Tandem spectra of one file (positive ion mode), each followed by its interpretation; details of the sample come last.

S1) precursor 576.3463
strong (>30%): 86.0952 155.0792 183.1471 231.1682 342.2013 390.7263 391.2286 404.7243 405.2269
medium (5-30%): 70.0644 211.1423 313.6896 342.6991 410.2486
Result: Small ions: 86.0952 C5H12N+, 70.0644 C4H8N+. No formula scored well. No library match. Retention time: 277 s.

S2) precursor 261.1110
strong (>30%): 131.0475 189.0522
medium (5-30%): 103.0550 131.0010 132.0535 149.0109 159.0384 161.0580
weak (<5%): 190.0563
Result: Ion formula probably C15H17O4+. This scan alone may not settle the call. Some main peaks are unassigned, so the spectrum may be mixed. Retention time: 282 s.

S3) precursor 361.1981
strong (>30%): 200.1275 [C10H18NO3+ loss of C6H11NO4] 325.1779
medium (5-30%): 116.0706 [C5H10NO2+] 128.1077 [C7H14NO+] 164.1075 [C10H14NO+ loss of C6H15NO6] 182.1169 [C10H16NO2+ loss of C6H13NO5] 184.0966 [C9H14NO3+ loss of C7H15NO4] 201.1309 202.1066 [C9H16NO4+ loss of C7H13NO3] 212.0924 [C10H14NO4+ loss of C6H15NO3] 218.1391 [C10H20NO4+ loss of C6H9NO3] 307.1653 [C16H23N2O4+ loss of 3 H2O] 326.1797 343.1899
Result: Ion formula probably C16H29N2O7+. Retention time: 63 s.

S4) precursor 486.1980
strong (>30%): 148.0609 220.1185 486.1981 [C23H28N5O7+ precursor]
medium (5-30%): 84.0805 [C5H10N+] 129.1010 [C6H13N2O+] 149.0637 202.1105
weak (<5%): 105.0339 [C7H5O+] 110.0666 156.0751 [C6H10N3O2+] 169.0963 [C8H13N2O2+] 183.1478 [C10H19N2O+] 211.1440 [C11H19N2O2+] 221.1230
Result: Ion C23H28N5O7+, likely [M+H]+ of C23H27N5O7; structure open. Retention time: 200 s.
Chance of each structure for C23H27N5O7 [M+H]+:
  CC(=CCNc1ncnc2nc[nH]c12)COC1OC(COC(=O)c2ccccc2)C(O)C(O)C1O (in silico) 15%
  CC(=CCNc1ncnc2nc[nH]c12)COC1OC(CO)C(O)C(O)C1OC(=O)c1ccccc1 (in silico) 4%
  something else 81%

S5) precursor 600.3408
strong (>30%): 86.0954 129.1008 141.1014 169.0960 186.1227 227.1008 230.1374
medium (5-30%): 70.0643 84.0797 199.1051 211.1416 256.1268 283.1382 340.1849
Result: Small ions: 86.0954 C5H12N+, 84.0797 C5H10N+, 70.0643 C4H8N+. No formula scored well. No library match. Retention time: 239 s.

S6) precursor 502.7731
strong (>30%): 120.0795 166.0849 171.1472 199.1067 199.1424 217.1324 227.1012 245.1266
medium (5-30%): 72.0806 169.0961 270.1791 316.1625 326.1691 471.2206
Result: Small ions: 72.0806 C4H10N+. No formula scored well. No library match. Retention time: 285 s.

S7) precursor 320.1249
strong (>30%): 146.0591 [C9H8NO+ loss of C6H10N2O4] 188.0703 [C11H10NO2+ loss of C4H8N2O3]
medium (5-30%): 118.0652 [C8H8N+] 130.0655 [C9H8N+ loss of C6H10N2O5] 132.0795 [C9H10N+ loss of C6H8N2O5] 144.0815 [C10H10N+ loss of C5H8N2O5] 147.0638 158.0852 159.0925 [C10H11N2+ loss of C5H7NO5] 169.0739 [C11H9N2+ loss of C4H9NO5] 170.0591 [C11H8NO+ loss of C4H10N2O4] 189.0700 243.0786
weak (<5%): 143.0464
Result: [M+H]+ of C15H17N3O5; a weak lead is aspartyltryptophan, NC(CC(=O)O)C(=O)NC(Cc1c[nH]c2ccccc12)C(=O)O or something close to it. Retention time: 98 s.
Chance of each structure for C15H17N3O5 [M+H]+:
  aspartyltryptophan, NC(CC(=O)O)C(=O)NC(Cc1c[nH]c2ccccc12)C(=O)O 62%
  NC(CC(=O)NC(Cc1c[nH]c2ccccc12)C(=O)O)C(=O)O 4%
  something else 34%

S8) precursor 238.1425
strong (>30%): 136.1111 [C9H14N+ loss of C4H6O3] 178.1217 [C11H16NO+ loss of C2H4O2]
medium (5-30%): 109.0623 119.0840 [C9H11+ loss of C4H9NO3] 121.0871 137.0951 [C9H13O+ loss of C4H7NO2] 148.0743 [C9H10NO+ loss of C4H10O2] 150.1270 [C10H16N+ loss of C3H4O3] 179.1264 238.1411 [C13H20NO3+ precursor]
weak (<5%): 108.0785 109.1011 149.0781 162.0893
Result: Ion C13H20NO3+, likely [M+H]+ of C13H19NO3; structure open. Retention time: 326 s.

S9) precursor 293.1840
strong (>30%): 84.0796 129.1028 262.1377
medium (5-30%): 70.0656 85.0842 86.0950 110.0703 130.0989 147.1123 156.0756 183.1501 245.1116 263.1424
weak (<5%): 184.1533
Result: Small ions: 129.1028 C6H13N2O+, 86.0950 C5H12N+, 84.0796 C5H10N+, 70.0656 C4H8N+. No formula scored well. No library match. Retention time: 170 s.

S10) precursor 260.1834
strong (>30%): 85.0276 [C4H5O2+ loss of C9H21NO2] 131.0483 [C9H7O+ loss of C4H19NO3] 189.0523
medium (5-30%): 84.0813 [C5H10N+ loss of C8H16O4] 86.0339 103.0542 [C8H7+ loss of C5H19NO4] 120.0827 132.0518 144.1025 [C7H14NO2+ loss of C6H12O2] 159.0415 161.0571 190.0589 201.1108 [C10H17O4+ loss of C3H9N] 260.1848 [C13H26NO4+ precursor]
Result: Ion formula probably C13H26NO4+. Retention time: 204 s.

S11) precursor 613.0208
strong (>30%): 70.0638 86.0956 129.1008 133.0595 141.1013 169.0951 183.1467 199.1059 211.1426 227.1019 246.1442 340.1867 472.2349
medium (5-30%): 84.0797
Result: Small ions: 86.0956 C5H12N+, 84.0797 C5H10N+, 70.0638 C4H8N+. No formula scored well. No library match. Retention time: 237 s.

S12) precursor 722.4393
strong (>30%): 169.1325 [C9H17N2O+] 185.0909 [C8H13N2O3+] 197.1268 [C10H17N2O2+] 298.1737 310.2104 395.2261 425.2727 494.2934 607.3760 [C30H51N6O7+ loss of C5H9NO2] 608.3791 722.4384 [C35H60N7O9+ precursor]
medium (5-30%): 229.1528 [C11H21N2O3+] 466.2980 579.3812 [C29H51N6O6+ loss of C6H9NO3]
Result: Ion C35H60N7O9+, likely [M+H]+ of C35H59N7O9; structure open. Retention time: 257 s.

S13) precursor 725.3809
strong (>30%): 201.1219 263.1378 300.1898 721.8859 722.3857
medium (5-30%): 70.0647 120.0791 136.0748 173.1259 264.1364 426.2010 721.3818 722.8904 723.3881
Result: Small ions: 70.0647 C4H8N+. No formula scored well. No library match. Retention time: 269 s.

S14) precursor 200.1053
strong (>30%): 109.0514 200.1061 [C13H14NO+ precursor]
medium (5-30%): 106.0641 [C7H8N+ loss of C6H6O] 107.0724 108.0432 [C6H6NO+ loss of C7H8] 110.0532 185.0831 198.0897
weak (<5%): 81.0351 115.0510 155.0758 167.0676 176.9825
Result: [M+H]+ of C13H13NO; a weak lead is 3-(4-methylanilino)phenol, Cc1ccc(Nc2cccc(O)c2)cc1 or something close to it. Class: Benzene and substituted derivatives. Retention time: 335 s.

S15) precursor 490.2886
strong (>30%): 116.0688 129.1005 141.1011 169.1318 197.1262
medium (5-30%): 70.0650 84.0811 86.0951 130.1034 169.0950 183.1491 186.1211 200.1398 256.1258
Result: Small ions: 116.0688 C5H10NO2+, 86.0951 C5H12N+, 84.0811 C5H10N+, 70.0650 C4H8N+. No formula scored well. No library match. Retention time: 222 s.

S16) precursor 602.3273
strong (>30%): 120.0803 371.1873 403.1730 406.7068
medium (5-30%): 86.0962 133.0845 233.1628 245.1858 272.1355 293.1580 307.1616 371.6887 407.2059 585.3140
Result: Small ions: 120.0803 C8H10N+, 86.0962 C5H12N+. No formula scored well. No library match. Retention time: 283 s.

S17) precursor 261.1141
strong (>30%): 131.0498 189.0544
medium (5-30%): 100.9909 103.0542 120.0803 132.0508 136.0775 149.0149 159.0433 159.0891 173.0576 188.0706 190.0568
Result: Small ions: 120.0803 C8H10N+, 103.0542 C8H7+. No formula scored well. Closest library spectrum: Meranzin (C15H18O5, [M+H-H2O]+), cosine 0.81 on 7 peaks; too weak to name it. Retention time: 100 s.

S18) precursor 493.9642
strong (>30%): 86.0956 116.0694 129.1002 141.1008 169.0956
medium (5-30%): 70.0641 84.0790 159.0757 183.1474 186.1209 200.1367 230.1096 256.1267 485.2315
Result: Small ions: 116.0694 C5H10NO2+, 86.0956 C5H12N+, 84.0790 C5H10N+, 70.0641 C4H8N+. No formula scored well. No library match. Retention time: 221 s.

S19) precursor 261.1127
strong (>30%): 131.0488 [C9H7O+ loss of C6H10O3] 189.0541 [C11H9O3+ loss of C4H8O]
medium (5-30%): 103.0532 [C8H7+ loss of C7H10O4] 110.0691 129.1042 132.0507 149.0107 159.0415 161.0647 190.0556
weak (<5%): 136.0753
Result: [M+H]+ of C15H16O4; a weak lead is Isomeranzin, COc1ccc2ccc(=O)oc2c1CC(=O)C(C)C or something close to it. Retention time: 199 s.
Chance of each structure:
  Meranzin, COc1ccc2ccc(=O)oc2c1CC(O)C(C)(C)O as [M+H-H2O]+ 13%
  Isomeranzin, COc1ccc2ccc(=O)oc2c1CC(=O)C(C)C as [M+H]+ 9%
  Meranzin, COc1ccc2ccc(=O)oc2c1CC1OC1(C)C as [M+H]+ 8%
  something else 70%

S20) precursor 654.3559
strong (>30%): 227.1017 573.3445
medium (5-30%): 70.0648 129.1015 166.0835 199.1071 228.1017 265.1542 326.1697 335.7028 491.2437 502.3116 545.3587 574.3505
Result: Small ions: 70.0648 C4H8N+. No formula scored well. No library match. Retention time: 288 s.

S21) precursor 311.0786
strong (>30%): 108.0432 [C6H6NO+] 156.0100 [C6H6NO2S+ from *S(=O)(=O)c1ccc(N)cc1] 156.0752 [C6H10N3O2+ from *Nc1cc(OC)nc(OC)n1]
medium (5-30%): 92.0486 [C6H6N+ from *c1ccc(N)cc1] 154.0594 [C6H8N3O2+ from *Nc1cc(OC)nc(OC)n1] 155.0672 157.0779 173.0565 [C6H9N2O4+ loss of C6H6N2S] 218.0210 [C6H8N3O4S+ from *S(=O)(=O)Nc1cc(OC)nc(OC)n1] 245.1013 [C12H13N4O2+ loss of H2O2S] 311.0787 [C12H15N4O4S+ precursor]
weak (<5%): 127.0489 141.0519 230.0771
Result: Likely Sulfadimethoxine, COc1cc(NS(=O)(=O)c2ccc(N)cc2)nc(OC)n1 (C12H14N4O4S, [M+H]+). Retention time: 262 s.
Chance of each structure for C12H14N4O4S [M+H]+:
  Sulfadimethoxine, COc1cc(NS(=O)(=O)c2ccc(N)cc2)nc(OC)n1 79%
  sulphamoprine, COc1cc(OC)nc(NS(=O)(=O)c2ccc(N)cc2)n1 9%
  Sulfadoxine, COc1ncnc(NS(=O)(=O)c2ccc(N)cc2)c1OC 5%
  something else 7%

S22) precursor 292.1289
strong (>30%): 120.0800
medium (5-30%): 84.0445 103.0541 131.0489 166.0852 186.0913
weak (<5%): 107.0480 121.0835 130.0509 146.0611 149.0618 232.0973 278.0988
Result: Formula candidates: C14H18N3O4+, score 0.76. If right, neutral C14H17N3O4, [M+H]+. If C14H18N3O4+: assigned ions: 232.0973 C13H14NO3+, 186.0913 C12H12NO+, 166.0852 C9H12NO2+, 131.0489 C9H7O+, 120.0800 C8H10N+, 103.0541 C8H7+, 84.0445 C4H6NO+. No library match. Retention time: 79 s.

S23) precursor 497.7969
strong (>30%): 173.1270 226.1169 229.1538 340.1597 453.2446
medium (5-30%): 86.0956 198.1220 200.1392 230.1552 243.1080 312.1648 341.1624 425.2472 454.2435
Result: Small ions: 86.0956 C5H12N+. No formula scored well. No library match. Retention time: 277 s.

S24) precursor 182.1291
strong (>30%): 124.0503 [C5H6N3O+ loss of C4H10] 139.0737
medium (5-30%): 110.0709 [C5H8N3+ loss of C4H8O] 126.0638 140.0795 182.1287 [C9H16N3O+ precursor]
weak (<5%): 82.0668 112.1126 [C7H14N+ loss of C2H2N2O] 124.0276 125.0511 131.9752 138.0598
Result: Ion C9H16N3O+, likely [M+H]+ of C9H15N3O; structure open. This scan alone may not settle the call. Retention time: 182 s.

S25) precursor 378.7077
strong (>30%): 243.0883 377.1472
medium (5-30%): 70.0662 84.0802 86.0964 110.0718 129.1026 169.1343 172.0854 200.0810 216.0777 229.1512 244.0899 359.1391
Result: Small ions: 169.1343 C9H17N2O+, 86.0964 C5H12N+, 84.0802 C5H10N+, 70.0662 C4H8N+. No formula scored well. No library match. Retention time: 195 s.

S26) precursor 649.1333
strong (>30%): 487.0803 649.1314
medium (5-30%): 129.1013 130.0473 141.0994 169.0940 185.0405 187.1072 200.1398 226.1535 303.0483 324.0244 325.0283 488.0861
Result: Mass differences fit C6H10O5 to 487.0803, C12H20O10 to 325.0283. No formula scored well. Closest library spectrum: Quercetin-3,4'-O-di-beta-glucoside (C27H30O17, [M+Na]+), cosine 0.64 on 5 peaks; too weak to name it. Retention time: 212 s.

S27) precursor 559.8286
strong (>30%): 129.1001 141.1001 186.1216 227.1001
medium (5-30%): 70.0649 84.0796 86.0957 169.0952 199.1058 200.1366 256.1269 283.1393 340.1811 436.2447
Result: Small ions: 86.0957 C5H12N+, 84.0796 C5H10N+, 70.0649 C4H8N+. No formula scored well. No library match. Retention time: 240 s.

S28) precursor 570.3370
strong (>30%): 184.0718 [C5H15NO4P+]
medium (5-30%): 104.1066 [C5H14NO+] 124.9983 [C2H6O4P+] 185.0768 412.2084 [C17H35NO8P+ loss of C9H18O2] 534.3159 [C26H49NO8P+ loss of 2 H2O] 552.3255 [C26H51NO9P+ loss of H2O] 553.3298 570.3359
weak (<5%): 86.0946 105.1093 258.1093 452.2397 [C20H39NO8P+ loss of C6H14O2] 516.3038
Result: Tentatively the lipid LPC 18:1;O3 (C26H52NO10P, [M+H]+). Retention time: 274 s.

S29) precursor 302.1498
strong (>30%): 132.0809 [C9H10N+ loss of C7H10N2O3] 159.0915 [C10H11N2+ loss of C6H9NO3]
medium (5-30%): 114.0550 [C5H8NO2+ loss of C11H12N2O] 116.0716 [C5H10NO2+ loss of C11H10N2O] 125.0710 [C6H9N2O+ loss of C10H11NO2] 130.0641 [C9H8N+ loss of C7H12N2O3] 142.0650 [C10H8N+ loss of C6H12N2O3] 142.1232 [C8H16NO+ loss of C8H4N2O2] 144.0782 160.0929 170.0594 [C11H8NO+ loss of C5H12N2O2] 185.0698 [C11H9N2O+ loss of C5H11NO2] 211.0896
weak (<5%): 70.0666
Result: Likely trp-pro, NC(Cc1c[nH]c2ccccc12)C(=O)N1CCCC1C(=O)O or a close isomer (C16H19N3O3, [M+H]+). Retention time: 197 s.
Chance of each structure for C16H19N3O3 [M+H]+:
  trp-pro, NC(Cc1c[nH]c2ccccc12)C(=O)N1CCCC1C(=O)O 84%
  something else 16%

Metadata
Source given for the study: food metagenome
Mass spectrometer: maXis
Study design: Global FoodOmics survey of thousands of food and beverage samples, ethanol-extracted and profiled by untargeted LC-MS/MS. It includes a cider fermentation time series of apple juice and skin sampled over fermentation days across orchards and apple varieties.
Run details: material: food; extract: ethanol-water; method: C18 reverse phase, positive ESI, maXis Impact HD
Dataset: GFOP - Food - Plate1-26;28
Tags: Food, Global FoodOmics, GFOP, Beverage
